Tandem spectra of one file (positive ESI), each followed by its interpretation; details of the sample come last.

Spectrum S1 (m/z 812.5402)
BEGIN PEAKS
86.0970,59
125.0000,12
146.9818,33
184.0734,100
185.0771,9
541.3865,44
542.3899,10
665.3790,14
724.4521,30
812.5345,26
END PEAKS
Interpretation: Best ion formula, uncertain: C42H80NNaO10P+. Confidence 0.52. RT 4.1 min.
Peak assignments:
- 86.0970: C5H12N+
- 146.9818: C2H5NaO4P+
- 724.4521: C37H68NNaO9P+ (loss of C5H12O)
- 812.5345: C42H80NNaO10P+ precursor

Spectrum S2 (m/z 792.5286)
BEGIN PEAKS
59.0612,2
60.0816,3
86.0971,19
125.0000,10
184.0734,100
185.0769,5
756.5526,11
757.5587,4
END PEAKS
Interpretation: Precursor loses HCl to 756.5526. Fragments with one fitting formula: 86.0971 C5H12N+. No formula scored well. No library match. RT 6.5 min.

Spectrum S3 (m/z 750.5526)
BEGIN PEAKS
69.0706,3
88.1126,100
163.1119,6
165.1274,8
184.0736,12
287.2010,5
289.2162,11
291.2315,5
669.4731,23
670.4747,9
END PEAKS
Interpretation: Fragments with one fitting formula: 88.1126 C5H14N+. Formula candidates: C43H76NO9+ (97% of fragment height). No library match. RT 4.8 min.

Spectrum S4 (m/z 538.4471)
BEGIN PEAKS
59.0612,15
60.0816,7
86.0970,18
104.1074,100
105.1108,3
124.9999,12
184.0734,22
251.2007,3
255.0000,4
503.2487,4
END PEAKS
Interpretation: Fragments with one fitting formula: 104.1074 C5H14NO+, 86.0970 C5H12N+, 60.0816 C3H10N+, 59.0612 C2H7N2+. Possible markers: 104.1074 (choline). No formula scored well. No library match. RT 3.6 min.

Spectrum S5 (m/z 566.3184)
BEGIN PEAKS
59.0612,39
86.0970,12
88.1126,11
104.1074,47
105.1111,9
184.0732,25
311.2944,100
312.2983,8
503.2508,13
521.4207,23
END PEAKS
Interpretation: Fragments with one fitting formula: 104.1074 C5H14NO+, 88.1126 C5H14N+, 86.0970 C5H12N+, 59.0612 C2H7N2+. Possible markers: 104.1074 (choline). No formula scored well. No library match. RT 3.6 min.

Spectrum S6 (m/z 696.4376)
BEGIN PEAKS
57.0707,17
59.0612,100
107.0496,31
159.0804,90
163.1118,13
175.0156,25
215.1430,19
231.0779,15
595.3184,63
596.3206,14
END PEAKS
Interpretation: Fragments with one fitting formula: 59.0612 C2H7N2+, 57.0707 C4H9+. No formula scored well. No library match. RT 4.5 min.

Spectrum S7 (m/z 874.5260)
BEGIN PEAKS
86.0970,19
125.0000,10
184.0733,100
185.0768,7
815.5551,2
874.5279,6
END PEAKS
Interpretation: Best ion formula, uncertain: C48H77NO11P+. Confidence 0.68. RT 5.4 min.
Peak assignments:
- 86.0970: C5H12N+
- 125.0000: C2H6O4P+
- 874.5279: C48H77NO11P+ precursor

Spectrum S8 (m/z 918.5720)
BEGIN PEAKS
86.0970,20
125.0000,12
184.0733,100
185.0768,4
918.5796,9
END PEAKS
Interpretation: Best ion formula, uncertain: C47H85NO14P+. Another ion of the same compound would help confirm this. Confidence 0.53. RT 5.5 min.
Peak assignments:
- 86.0970: C5H12N+
- 125.0000: C2H6O4P+
- 918.5796: C47H85NO14P+ precursor

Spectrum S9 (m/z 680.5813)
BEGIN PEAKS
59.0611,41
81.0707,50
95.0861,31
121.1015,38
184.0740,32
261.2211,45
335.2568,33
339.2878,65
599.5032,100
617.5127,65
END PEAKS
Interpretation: Fragments with one fitting formula: 121.1015 C9H13+, 95.0861 C7H11+, 81.0707 C6H9+, 59.0611 C2H7N2+. No formula scored well. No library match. RT 6.2 min.

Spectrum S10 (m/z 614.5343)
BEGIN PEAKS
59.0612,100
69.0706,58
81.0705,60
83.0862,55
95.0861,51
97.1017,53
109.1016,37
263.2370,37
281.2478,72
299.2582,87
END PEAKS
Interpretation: Best ion formula, uncertain: C36H72NO6+. Confidence 0.62. RT 4.5 min.
Peak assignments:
- 69.0706: C5H9+
- 81.0705: C6H9+
- 83.0862: C6H11+
- 95.0861: C7H11+
- 97.1017: C7H13+
- 109.1016: C8H13+
- 263.2370: C18H31O+
- 281.2478: C18H33O2+
- 299.2582: C18H35O3+

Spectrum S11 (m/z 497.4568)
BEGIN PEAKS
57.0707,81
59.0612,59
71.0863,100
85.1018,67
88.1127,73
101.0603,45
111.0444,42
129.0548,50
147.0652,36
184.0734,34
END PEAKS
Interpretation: Fragments with one fitting formula: 88.1127 C5H14N+, 85.1018 C6H13+, 71.0863 C5H11+, 59.0612 C2H7N2+, 57.0707 C4H9+. No formula scored well. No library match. RT 3.8 min.

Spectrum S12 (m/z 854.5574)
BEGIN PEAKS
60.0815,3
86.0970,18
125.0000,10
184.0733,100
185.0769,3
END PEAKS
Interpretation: A weak lead: PC 38:6;O3, C46H80NO11P, [M+H]+. Confidence 0.64. RT 4.7 min.
Peak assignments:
- 86.0970: C5H12N+
- 125.0000: C2H6O4P+

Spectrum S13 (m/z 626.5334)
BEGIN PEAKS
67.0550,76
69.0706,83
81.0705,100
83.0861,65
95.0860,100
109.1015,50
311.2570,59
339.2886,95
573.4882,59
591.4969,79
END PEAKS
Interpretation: Best ion formula, uncertain: C37H72NO6+. RT 6.8 min.
Peak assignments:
- 67.0550: C5H7+
- 69.0706: C5H9+
- 81.0705: C6H9+
- 83.0861: C6H11+
- 95.0860: C7H11+
- 109.1015: C8H13+
- 311.2570: C19H35O3+
- 339.2886: C21H39O3+
- 573.4882: C37H65O4+ (loss of 2 H2O + NH3)
- 591.4969: C37H67O5+ (loss of H2O + NH3)

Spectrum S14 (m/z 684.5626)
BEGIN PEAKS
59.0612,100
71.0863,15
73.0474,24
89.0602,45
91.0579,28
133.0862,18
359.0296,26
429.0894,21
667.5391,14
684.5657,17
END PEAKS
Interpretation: Composition C36H78NO10+; not identified further. Some main peaks are unassigned, so the spectrum may be mixed. RT 4.1 min.

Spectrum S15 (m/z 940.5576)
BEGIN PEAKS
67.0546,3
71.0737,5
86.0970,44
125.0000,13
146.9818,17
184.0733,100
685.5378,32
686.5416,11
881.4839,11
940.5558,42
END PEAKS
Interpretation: Precursor loses C3H9N to 881.4839. Fragments with one fitting formula: 86.0970 C5H12N+. No formula scored well. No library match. RT 5.7 min.

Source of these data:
Organism or sample type: Homo sapiens
Preparation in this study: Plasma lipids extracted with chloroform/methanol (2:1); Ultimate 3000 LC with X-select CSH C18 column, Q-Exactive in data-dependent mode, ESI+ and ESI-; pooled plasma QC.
Material: plasma
Extract: chloroform/methanol (2:1)
Dataset: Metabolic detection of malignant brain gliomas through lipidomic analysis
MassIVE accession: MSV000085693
